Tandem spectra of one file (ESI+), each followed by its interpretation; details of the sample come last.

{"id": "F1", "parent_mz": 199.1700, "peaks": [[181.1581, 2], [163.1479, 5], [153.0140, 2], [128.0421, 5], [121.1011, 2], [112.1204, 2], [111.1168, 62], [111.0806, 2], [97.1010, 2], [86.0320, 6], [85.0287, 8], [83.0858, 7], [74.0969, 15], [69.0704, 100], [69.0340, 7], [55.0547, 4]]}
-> Fragment formulas: 111.1168 C8H15+, 85.0287 C4H5O2+, 69.0704 C5H9+. Ion C12H23O2+, likely [M+H]+ of C12H22O2; structure open. RT 1.7 min.

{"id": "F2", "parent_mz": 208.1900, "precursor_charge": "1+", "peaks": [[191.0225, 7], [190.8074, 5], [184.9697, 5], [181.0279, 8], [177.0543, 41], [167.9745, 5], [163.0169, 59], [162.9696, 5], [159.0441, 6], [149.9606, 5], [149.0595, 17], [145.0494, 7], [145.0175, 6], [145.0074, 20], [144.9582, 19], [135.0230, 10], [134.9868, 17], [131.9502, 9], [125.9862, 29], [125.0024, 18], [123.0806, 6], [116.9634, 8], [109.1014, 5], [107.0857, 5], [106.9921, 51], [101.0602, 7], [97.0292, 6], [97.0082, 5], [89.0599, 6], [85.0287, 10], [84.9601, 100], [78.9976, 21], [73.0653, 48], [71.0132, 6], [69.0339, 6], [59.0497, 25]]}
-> Ion formula probably C10H26NO3+. Some main peaks are unassigned, so the spectrum may be mixed. RT 1.7 min.

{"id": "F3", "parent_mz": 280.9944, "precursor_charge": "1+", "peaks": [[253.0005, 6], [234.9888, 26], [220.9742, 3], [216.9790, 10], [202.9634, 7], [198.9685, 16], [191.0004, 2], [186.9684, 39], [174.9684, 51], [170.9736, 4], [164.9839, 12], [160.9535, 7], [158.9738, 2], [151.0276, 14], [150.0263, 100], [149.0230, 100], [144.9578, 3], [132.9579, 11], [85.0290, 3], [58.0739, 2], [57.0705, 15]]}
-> Likely inorganic or metal-containing ion. RT 1.7 min.

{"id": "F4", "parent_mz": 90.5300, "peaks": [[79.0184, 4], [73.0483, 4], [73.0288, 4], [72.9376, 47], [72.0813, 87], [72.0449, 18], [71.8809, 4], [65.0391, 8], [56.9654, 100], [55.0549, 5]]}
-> Unassigned. RT 1.7 min.

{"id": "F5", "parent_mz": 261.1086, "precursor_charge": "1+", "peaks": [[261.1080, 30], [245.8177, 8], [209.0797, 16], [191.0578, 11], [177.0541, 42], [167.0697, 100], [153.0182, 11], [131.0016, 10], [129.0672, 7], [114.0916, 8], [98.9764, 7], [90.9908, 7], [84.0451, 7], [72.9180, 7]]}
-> Main product ions: 209.0797 C11H13O4+, 177.0541 C10H9O3+, 167.0697 C9H11O3+, 153.0182 C7H5O4+. Ion formula probably C13H18NaO4+. RT 1.7 min.

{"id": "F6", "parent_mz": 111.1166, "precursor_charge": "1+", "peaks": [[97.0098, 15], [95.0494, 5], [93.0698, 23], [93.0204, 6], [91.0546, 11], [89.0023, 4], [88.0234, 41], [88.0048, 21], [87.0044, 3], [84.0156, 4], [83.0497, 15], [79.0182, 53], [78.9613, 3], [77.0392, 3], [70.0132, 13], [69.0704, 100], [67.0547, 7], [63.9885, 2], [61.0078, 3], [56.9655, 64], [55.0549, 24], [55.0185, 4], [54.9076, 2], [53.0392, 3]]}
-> Losses from the precursor: C3H6 to 69.0704, C4H8 to 55.0549. Ion formula C8H15+; adduct and structure open. A better scan would help confirm this. Some main peaks are unassigned, so the spectrum may be mixed. RT 1.7 min.

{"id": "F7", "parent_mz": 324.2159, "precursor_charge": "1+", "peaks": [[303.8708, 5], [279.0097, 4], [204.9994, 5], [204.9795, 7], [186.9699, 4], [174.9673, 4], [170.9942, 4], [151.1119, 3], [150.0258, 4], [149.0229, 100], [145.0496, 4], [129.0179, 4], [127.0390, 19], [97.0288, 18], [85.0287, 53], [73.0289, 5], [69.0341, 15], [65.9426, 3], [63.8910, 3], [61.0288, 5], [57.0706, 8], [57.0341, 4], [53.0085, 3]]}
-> Fragments: 149.0229 C8H5O3+, 127.0390 C6H7O3+, 85.0287 C4H5O2+. Ion C18H30NO4+, likely [M+NH4]+ of C18H26O4; structure open. RT 1.7 min.
Possible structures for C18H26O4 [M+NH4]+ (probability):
Dipentyl phthalate, CCCCCOC(=O)c1ccccc1C(=O)OCCCCC, p=0.30
none of these, p=0.70

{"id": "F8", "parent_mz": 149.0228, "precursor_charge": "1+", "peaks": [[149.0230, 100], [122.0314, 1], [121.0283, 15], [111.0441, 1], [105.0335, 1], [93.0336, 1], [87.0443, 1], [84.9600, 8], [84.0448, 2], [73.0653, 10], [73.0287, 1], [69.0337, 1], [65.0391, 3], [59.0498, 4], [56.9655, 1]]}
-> Losses from the precursor: CO to 121.0283. Fragment formulas: 121.0283 C7H5O2+, 93.0336 C6H5O+, 65.0391 C5H5+. Ion formula C8H5O3+; adduct and structure open. RT 1.7 min.

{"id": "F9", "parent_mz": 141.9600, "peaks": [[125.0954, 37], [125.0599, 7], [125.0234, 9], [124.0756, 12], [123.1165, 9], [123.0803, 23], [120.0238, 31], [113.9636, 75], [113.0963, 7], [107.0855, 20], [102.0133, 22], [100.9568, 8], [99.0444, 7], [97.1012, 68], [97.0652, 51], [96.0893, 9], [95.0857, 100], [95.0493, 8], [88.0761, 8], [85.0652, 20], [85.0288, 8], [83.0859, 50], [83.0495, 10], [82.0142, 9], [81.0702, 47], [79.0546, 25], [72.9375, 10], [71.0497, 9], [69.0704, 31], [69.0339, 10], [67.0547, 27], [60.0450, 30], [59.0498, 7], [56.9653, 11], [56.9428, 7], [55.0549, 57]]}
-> No confident match or formula. RT 1.7 min.

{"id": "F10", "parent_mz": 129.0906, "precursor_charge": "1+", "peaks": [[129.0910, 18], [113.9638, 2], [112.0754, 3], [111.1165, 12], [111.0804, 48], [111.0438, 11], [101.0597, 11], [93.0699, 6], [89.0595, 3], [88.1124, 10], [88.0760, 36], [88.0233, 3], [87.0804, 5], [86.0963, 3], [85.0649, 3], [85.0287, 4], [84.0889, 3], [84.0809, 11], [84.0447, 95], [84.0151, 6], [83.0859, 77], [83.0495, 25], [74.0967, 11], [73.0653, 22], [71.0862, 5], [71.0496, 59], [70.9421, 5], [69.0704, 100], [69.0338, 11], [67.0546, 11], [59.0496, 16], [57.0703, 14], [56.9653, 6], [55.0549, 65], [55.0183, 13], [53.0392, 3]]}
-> Losses from the precursor: H2O to 111.0804, CH2O2 to 83.0859, C2H6O to 83.0495, C2H4O2 to 69.0704. Low-mass fragments fit 84.0447 C4H6NO+, 83.0859 C6H11+, 69.0704 C5H9+. RT 1.7 min.

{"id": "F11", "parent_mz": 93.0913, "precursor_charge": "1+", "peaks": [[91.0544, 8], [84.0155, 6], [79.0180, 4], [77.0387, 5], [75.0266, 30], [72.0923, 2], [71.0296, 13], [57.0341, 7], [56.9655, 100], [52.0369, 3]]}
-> Unknown. RT 1.7 min.

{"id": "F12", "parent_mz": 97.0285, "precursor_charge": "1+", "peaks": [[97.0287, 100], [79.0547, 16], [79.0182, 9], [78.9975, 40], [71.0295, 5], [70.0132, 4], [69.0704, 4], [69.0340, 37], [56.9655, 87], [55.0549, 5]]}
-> Losses from the precursor: H2O to 79.0182, CO to 69.0340. Ion formula probably C5H5O2+. RT 1.6 min.

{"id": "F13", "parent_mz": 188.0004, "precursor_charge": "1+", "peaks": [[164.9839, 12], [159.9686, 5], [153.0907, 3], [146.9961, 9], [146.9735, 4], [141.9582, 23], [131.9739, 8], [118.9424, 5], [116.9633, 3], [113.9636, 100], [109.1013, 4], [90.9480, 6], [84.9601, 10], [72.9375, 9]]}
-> Likely inorganic or metal-containing ion. RT 1.7 min.

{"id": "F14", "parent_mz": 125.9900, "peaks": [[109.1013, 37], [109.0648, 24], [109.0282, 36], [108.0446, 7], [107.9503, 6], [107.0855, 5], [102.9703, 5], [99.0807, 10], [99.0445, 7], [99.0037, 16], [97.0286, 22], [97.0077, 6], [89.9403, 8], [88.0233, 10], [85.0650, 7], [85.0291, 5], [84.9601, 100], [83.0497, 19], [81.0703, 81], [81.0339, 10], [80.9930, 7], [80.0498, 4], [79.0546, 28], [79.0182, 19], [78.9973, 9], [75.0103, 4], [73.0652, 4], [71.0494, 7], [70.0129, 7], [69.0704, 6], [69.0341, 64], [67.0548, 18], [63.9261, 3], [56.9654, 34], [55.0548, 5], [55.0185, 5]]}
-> Unknown. RT 1.7 min.

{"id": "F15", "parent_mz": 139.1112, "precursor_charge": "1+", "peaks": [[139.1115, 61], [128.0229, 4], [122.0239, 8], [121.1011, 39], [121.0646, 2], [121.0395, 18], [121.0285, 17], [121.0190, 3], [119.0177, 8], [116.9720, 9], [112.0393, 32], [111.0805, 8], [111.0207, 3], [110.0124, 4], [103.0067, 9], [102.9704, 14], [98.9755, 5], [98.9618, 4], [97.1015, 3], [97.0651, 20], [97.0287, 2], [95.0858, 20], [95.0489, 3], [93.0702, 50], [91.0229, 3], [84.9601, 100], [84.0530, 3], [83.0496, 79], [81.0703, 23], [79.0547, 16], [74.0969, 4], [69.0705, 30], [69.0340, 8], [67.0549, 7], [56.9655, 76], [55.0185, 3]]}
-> Losses from the precursor: H2O to 121.1011, C3H6 to 97.0651, C2H6O to 93.0702, C4H8 to 83.0496. Assigned ions: 121.1011 C9H13+, 93.0702 C7H9+, 83.0496 C5H7O+, 69.0705 C5H9+. Ion formula C9H15O+; adduct and structure open. RT 1.7 min.
Possible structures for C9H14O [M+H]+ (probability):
Trans,cis-2,6-Nonadienal, CCC=CCCC=CC=O, p=0.14
7-methyloct-6-en-1-yn-3-ol, C#CC(O)CCC=C(C)C, p=0.05
CC(C)C1C=CC(=O)CC1, p=0.05
none of these, p=0.76

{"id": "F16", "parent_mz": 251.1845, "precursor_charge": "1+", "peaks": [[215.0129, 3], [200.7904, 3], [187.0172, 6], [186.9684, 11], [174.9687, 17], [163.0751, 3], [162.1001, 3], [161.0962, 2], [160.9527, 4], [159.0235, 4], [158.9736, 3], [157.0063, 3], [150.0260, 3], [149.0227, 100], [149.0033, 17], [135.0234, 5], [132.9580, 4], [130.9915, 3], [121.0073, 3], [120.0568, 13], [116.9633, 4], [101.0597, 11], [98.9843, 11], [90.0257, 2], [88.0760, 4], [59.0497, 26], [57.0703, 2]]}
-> Ion formula probably C12H27O5+. The call may need more than this one scan. Some main peaks are unassigned, so the spectrum may be mixed. RT 1.7 min.

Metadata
The study covers: Bacteria, Fungi
Acquired on: Q Exactive Plus
Preparation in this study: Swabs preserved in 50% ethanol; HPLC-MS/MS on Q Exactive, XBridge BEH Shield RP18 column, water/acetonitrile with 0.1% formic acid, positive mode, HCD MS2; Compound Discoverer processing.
Material: building material coupon swab
Setting: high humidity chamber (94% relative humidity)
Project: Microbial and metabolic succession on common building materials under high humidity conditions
Keywords: metabolomics, built environment
